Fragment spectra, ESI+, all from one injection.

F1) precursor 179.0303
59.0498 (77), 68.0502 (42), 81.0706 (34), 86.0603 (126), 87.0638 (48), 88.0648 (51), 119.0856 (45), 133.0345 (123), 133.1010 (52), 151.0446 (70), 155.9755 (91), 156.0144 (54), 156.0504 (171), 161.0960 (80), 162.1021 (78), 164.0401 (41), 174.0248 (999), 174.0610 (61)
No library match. Formula: undetermined. Observed at 32 s.

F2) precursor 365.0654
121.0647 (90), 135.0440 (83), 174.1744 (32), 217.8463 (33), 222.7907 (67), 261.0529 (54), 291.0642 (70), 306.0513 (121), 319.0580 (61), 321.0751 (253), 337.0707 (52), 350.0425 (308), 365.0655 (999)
Likely formula C20H12O7 ([M+H]+, ion C20H13O7+). Observed at 295 s.

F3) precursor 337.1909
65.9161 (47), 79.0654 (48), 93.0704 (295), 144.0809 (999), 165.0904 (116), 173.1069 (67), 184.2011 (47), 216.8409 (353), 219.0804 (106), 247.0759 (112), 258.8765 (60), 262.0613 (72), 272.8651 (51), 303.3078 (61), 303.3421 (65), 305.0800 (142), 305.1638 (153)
The ion is C21H25N2O2+. This scan alone may not settle the call. Confidence 0.98. Observed at 351 s.
Peaks: 93.0704 C7H9+ | 144.0809 C10H10N+ | 165.0904 C10H13O2+ | 173.1069 C11H13N2+ | 219.0804 C16H11O+

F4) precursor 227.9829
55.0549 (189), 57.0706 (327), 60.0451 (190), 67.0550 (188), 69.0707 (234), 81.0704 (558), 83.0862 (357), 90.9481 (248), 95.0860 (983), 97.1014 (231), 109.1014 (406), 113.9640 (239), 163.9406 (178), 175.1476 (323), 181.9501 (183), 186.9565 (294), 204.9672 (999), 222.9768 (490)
Reads as iron adduct ion (FeC6H8N2O4+). Confidence 0.78. Observed at 437 s.

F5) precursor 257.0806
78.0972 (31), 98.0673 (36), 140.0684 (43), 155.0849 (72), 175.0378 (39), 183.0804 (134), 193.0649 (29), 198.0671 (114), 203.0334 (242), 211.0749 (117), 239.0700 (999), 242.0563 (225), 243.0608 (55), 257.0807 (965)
Likely formula C15H12O4 ([M+H]+, ion C15H13O4+). Confidence 0.72. Observed at 550 s.
Peaks: 155.0849 C12H11+ | 183.0804 C13H11O+ loss of C2H2O3 | 198.0671 C13H10O2+• | 203.0334 C11H7O4+ loss of C4H6 | 211.0749 C14H11O2+ loss of CH2O2 | 239.0700 C15H11O3+ loss of H2O | 257.0807 C15H13O4+ (precursor)

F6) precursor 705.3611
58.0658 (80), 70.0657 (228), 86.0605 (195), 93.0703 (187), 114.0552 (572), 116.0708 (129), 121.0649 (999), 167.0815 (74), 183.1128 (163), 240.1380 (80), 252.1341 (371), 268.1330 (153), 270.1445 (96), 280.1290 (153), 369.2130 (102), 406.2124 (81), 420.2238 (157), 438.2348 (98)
Tentatively Antibiotic A-54556B, CC=CC=CC=CC(=O)NC(Cc1ccccc1)C(=O)NC1COC(=O)C2CCCN2C(=O)C(C)NC(=O)C(C)N(C)C(=O)C2CCCN2C1=O or a related isomer (C37H48N6O8, [M+H]+). Likely class: Peptidomimetics. Confidence 0.70. Observed at 561 s.
Peaks: 58.0658 C3H8N+ | 70.0657 C4H8N+ | 86.0605 C4H8NO+ | 93.0703 C7H9+ | 114.0552 C5H8NO2+ | 116.0708 C5H10NO2+ | 121.0649 C8H9O+ | 167.0815 C8H11N2O2+ | 183.1128 C9H15N2O2+ | 240.1380 C16H18NO+ | 252.1341 C12H18N3O3+ | 268.1330 C17H18NO2+ | 270.1445 C12H20N3O4+ | 280.1290 C13H18N3O4+ | 369.2130 C17H29N4O5+ | 406.2124 C24H28N3O3+ | 420.2238 C20H30N5O5+ | 438.2348 C20H32N5O6+
Candidates for C37H48N6O8 [M+H]+, with the chance of each: Antibiotic A-54556B, CC=CC=CC=CC(=O)NC(Cc1ccccc1)C(=O)NC1COC(=O)C2CCCN2C(=O)C(C)NC(=O)C(C)N(C)C(=O)C2CCCN2C1=O: 0.70 | not listed: 0.30

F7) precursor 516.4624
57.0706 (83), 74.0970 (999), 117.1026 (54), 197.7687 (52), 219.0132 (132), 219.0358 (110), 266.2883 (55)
Best ion formula, uncertain: C30H62NO5+. This scan alone may not settle the call. Confidence 0.81. Observed at 667 s.
Peaks: 57.0706 C4H9+ | 74.0970 C4H12N+

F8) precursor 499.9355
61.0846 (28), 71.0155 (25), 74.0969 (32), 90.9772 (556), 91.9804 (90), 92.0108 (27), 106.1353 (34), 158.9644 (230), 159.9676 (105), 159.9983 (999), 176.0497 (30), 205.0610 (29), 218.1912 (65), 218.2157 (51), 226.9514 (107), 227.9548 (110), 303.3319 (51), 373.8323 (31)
Likely inorganic or metal-containing ion. Confidence 0.80. Observed at 745 s.

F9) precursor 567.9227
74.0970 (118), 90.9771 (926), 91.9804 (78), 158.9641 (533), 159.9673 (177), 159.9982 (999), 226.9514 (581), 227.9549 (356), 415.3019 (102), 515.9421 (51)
Likely inorganic or metal-containing ion. Confidence 0.80. Observed at 787 s.

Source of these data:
Mass spectrometer: Q Exactive HF
Preparation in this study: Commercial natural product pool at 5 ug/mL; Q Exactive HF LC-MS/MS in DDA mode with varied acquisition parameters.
Dose: 5 ug/mL
Material: commercial natural products pool
Method: DDA, Top 7
Data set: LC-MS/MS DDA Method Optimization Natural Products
